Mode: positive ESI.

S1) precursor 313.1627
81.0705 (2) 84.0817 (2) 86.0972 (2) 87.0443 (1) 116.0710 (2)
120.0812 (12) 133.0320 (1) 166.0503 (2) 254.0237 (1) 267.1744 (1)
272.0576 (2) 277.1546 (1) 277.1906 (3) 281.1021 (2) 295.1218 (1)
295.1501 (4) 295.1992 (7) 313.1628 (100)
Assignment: By mass alone: 120.0812 C8H10N+, 116.0710 C5H10NO2+, 87.0443 C4H7O2+, 86.0972 C5H12N+, 81.0705 C6H9+. Possible markers: 120.0812 (phenylalanine immonium). Elutes at 0.4 min.

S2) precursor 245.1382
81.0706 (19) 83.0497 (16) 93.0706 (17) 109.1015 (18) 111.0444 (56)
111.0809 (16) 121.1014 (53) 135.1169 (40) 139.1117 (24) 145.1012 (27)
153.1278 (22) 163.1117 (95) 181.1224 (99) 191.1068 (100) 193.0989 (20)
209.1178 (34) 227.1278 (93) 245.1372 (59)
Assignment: Losses from the precursor: H2O to 227.1278, 2 H2O to 209.1178, 3 H2O to 191.1068, CH2O2 + H2O to 181.1224. By mass alone: 153.1278 C10H17O+, 139.1117 C9H15O+, 111.0809 C7H11O+, 111.0444 C6H7O2+, 109.1015 C8H13+, 93.0706 C7H9+, 83.0497 C5H7O+, 81.0706 C6H9+. Elutes at 4.0 min.

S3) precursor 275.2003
81.0706 (12)[C6H9+] 91.0548 (16)[C7H7+] 93.0707 (15)[C7H9+] 95.0864 (27)[C7H11+] 105.0704 (17)[C8H9+]
107.0862 (12)[C8H11+] 119.0857 (21)[C9H11+] 121.1016 (23) 123.0805 (18)[C8H11O+] 131.0859 (13)[C10H11+]
133.1013 (18) 145.1013 (17)[C11H13+] 149.0963 (13)[C10H13O+] 159.1168 (13)[C12H15+] 211.0805 (13)
239.1805 (14)[C18H23+ (loss of 2 H2O)] 257.1892 (29) 275.2008 (100)[precursor]
Assignment: Composition C18H27O2+; not identified further. Elutes at 4.0 min.

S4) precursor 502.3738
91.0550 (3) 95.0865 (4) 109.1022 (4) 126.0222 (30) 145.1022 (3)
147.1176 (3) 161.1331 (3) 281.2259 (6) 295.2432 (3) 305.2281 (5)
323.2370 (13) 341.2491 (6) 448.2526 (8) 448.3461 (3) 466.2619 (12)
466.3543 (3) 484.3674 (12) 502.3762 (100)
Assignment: Losses from the precursor: 2 H2O to 466.3543. By mass alone: 161.1331 C12H17+, 91.0550 C7H7+. Elutes at 4.2 min.

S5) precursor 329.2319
81.0705 (38)[C6H9+] 93.0703 (40)[C7H9+] 95.0860 (55)[C7H11+] 99.0809 (24)[C6H11O+] 107.0859 (31)[C8H11+]
119.0858 (26)[C9H11+] 121.1013 (25) 125.0965 (26)[C8H13O+] 131.0853 (24)[C10H11+] 133.1014 (30)
135.1169 (29) 141.1271 (27)[C9H17O+] 149.0964 (26)[C10H13O+] 159.1174 (25)[C12H15+] 161.0960 (30)[C11H13O+]
179.1066 (42)[C11H15O2+] 275.2002 (100) 293.2104 (65)
Assignment: Composition C18H33O5+; not identified further. Elutes at 4.3 min.

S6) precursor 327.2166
81.0707 (32)[C6H9+] 93.0705 (33)[C7H9+] 95.0860 (36)[C7H11+] 107.0860 (18)[C8H11+] 121.1014 (20)
123.0806 (22)[C8H11O+] 125.0964 (23)[C8H13O+] 131.0857 (20)[C10H11+] 133.1013 (18) 145.1012 (18)[C11H13+]
149.0964 (22)[C10H13O+] 151.1121 (18)[C10H15O+] 177.0908 (17)[C11H13O2+] 263.2003 (19) 273.1853 (49)[C18H25O2+ (loss of 3 H2O)]
291.1946 (100) 309.2061 (30)[C18H29O4+ (loss of H2O)] 327.2167 (18)[precursor]
Assignment: Composition C18H31O5+; not identified further. Elutes at 4.4 min.

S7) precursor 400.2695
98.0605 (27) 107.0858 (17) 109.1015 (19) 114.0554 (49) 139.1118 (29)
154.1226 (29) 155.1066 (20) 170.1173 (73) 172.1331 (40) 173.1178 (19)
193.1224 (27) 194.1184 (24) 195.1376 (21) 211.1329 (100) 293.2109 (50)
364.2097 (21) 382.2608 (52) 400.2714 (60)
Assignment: Losses from the precursor: H2O to 382.2608. By mass alone: 173.1178 C9H17O3+, 139.1118 C9H15O+, 114.0554 C5H8NO2+, 109.1015 C8H13+, 107.0858 C8H11+, 98.0605 C5H8NO+. Elutes at 4.6 min.

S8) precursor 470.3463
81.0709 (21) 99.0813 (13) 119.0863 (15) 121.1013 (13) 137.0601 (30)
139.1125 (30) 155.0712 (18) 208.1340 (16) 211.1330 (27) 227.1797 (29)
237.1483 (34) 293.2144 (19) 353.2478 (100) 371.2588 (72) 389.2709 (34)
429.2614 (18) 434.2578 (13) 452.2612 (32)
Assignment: By mass alone: 155.0712 C8H11O3+, 139.1125 C9H15O+, 119.0863 C9H11+, 99.0813 C6H11O+. Elutes at 4.7 min.

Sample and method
Organism: Mus musculus
MS platform: Q Exactive
This injection: material: feces; time: day 68; health: healthy; method: C18 reverse phase, ESI positive, Q Exactive, microflow; treatment: iron-supplemented diet (0.6% Fe); extract: methanol-water (4:1)
Dataset: 09182020 Mouse diet study microflow
Repository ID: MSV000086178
